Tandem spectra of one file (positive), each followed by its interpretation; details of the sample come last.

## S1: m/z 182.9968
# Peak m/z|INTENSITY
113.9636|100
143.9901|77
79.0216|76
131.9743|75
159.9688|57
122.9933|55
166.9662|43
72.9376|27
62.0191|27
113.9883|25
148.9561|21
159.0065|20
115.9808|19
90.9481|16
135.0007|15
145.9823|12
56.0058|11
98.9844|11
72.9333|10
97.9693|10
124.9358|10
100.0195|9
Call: Likely iron adduct ion: FeC4H7N4O+. Estimated probability 0.89. RT 79 s.

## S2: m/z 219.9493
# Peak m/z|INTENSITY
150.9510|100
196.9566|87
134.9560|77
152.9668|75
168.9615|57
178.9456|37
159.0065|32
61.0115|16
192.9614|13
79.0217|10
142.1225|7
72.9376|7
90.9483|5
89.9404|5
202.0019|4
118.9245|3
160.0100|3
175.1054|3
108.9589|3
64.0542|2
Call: Reads as inorganic or metal-containing ion. Estimated probability 0.80. RT 94 s.

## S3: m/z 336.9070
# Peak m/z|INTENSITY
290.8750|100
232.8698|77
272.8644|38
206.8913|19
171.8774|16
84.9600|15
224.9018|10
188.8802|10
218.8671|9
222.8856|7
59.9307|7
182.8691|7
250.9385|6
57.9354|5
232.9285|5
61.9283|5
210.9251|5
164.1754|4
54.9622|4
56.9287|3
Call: Reads as inorganic or metal-containing ion. Estimated probability 0.80. RT 507 s.

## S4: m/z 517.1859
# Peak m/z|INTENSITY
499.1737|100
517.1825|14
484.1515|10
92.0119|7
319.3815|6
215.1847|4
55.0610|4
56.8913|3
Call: Losses from the precursor: H2O to 499.1737. Candidate ion formulas, none certain: C31H25N4O4+ (score 0.09, explains 74%). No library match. RT 327 s.

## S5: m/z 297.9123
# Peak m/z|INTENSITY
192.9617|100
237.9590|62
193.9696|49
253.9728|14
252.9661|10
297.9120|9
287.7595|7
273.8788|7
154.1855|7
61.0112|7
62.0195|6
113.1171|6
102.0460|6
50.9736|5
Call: Reads as inorganic or metal-containing ion. Estimated probability 0.80. RT 82 s.

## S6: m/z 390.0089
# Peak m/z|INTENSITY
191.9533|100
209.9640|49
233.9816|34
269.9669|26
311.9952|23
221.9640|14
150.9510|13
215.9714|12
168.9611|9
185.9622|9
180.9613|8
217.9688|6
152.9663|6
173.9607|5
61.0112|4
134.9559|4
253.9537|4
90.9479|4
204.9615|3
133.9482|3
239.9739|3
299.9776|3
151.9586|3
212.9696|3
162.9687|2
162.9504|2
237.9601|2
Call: Reads as inorganic or metal-containing ion. Estimated probability 0.80. RT 17 s.

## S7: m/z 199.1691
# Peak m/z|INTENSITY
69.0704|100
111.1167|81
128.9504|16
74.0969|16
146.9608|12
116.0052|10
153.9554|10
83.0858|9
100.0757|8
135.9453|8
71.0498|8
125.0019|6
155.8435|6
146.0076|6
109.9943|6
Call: Tentative composition C12H23O2+. This spectrum alone may not be enough to confirm it. Estimated probability 0.55. RT 313 s.

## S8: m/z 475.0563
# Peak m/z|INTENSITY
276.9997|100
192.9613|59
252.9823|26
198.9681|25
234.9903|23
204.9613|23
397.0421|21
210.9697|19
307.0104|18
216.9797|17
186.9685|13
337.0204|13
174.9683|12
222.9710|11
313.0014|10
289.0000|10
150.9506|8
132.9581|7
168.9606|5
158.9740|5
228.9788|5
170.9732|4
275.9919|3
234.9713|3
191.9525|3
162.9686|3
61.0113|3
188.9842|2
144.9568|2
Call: Reads as inorganic or metal-containing ion. Estimated probability 0.80. RT 17 s.

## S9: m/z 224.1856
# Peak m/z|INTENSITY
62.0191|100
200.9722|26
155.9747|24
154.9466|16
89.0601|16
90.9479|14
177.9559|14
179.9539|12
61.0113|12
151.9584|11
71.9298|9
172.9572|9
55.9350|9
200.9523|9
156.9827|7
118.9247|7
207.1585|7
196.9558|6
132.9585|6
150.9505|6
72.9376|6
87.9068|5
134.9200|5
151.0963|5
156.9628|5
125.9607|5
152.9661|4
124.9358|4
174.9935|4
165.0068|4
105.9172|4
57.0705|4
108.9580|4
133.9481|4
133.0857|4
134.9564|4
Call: Tentative composition C10H26NO4+. This spectrum alone may not be enough to confirm it. Some main peaks are unassigned, so the spectrum may be mixed. RT 115 s.

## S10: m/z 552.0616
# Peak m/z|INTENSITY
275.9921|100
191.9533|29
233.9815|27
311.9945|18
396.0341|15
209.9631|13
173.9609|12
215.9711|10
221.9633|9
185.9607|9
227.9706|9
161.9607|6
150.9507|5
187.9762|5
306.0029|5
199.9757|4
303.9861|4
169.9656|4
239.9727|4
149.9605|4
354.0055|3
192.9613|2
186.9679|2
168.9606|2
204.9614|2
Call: Reads as inorganic or metal-containing ion. Estimated probability 0.80. RT 18 s.

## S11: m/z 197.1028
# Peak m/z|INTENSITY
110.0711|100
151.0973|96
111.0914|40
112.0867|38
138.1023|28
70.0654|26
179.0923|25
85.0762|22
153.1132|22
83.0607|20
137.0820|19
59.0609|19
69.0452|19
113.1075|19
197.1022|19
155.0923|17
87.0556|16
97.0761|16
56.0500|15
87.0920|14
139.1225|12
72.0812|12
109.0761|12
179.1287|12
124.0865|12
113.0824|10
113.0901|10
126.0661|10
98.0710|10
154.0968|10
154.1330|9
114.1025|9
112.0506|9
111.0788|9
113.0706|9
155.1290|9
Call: Losses from the precursor: H2O to 179.0923, CO2 to 153.1132, CH2O2 to 151.0973, C2H4O2 to 137.0820. Fragments: 151.0973 C7H11N4+, 138.1023 C7H12N3+, 112.0867 C5H10N3+, 111.0914 C6H11N2+, 110.0711 C5H8N3+, 70.0654 C4H8N+. C8H13N4O2+; most likely C8H12N4O2 as [M+H]+. No structure assigned. Estimated probability 0.81. RT 430 s.
Candidates for C8H12N4O2 [M+H]+, with the chance of each: 2-acetamido-3-(1H-imidazol-5-yl)propanamide, CC(=O)NC(Cc1cnc[nH]1)C(N)=O: 9%; N-acetyl-2-amino-3-(1H-imidazol-5-yl)propanamide, CC(=O)NC(=O)C(N)Cc1cnc[nH]1: 6%; CC(=N)NC(Cc1cnc[nH]1)C(=O)O (in silico): 3%; not listed: 82%

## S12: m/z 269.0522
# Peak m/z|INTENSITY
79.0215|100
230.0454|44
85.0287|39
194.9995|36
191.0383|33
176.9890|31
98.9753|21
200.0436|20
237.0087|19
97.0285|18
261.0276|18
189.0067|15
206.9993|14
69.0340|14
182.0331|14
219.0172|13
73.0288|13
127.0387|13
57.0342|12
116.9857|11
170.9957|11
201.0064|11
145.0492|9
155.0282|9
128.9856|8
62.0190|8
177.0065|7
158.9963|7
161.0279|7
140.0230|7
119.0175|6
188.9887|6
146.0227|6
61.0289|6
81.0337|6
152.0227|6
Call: Reads as metal adduct ion. Estimated probability 0.53. RT 17 s.

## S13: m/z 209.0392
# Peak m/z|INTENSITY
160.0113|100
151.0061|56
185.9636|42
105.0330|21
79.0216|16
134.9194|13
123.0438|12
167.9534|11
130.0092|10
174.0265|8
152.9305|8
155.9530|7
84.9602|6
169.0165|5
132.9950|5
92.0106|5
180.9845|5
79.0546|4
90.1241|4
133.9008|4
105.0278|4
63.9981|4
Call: Reads as inorganic or metal-containing ion. Estimated probability 0.80. RT 194 s.

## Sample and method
MS platform: LTQ Orbitrap
Preparation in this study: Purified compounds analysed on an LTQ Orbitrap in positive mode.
Material: purified plant natural compounds
Run type: standard
Method: LTQ Orbitrap, positive mode
Study: MSMS-Chooser-[PF077-STDS-01]
Tags: Natural Products, Plant isolated compounds
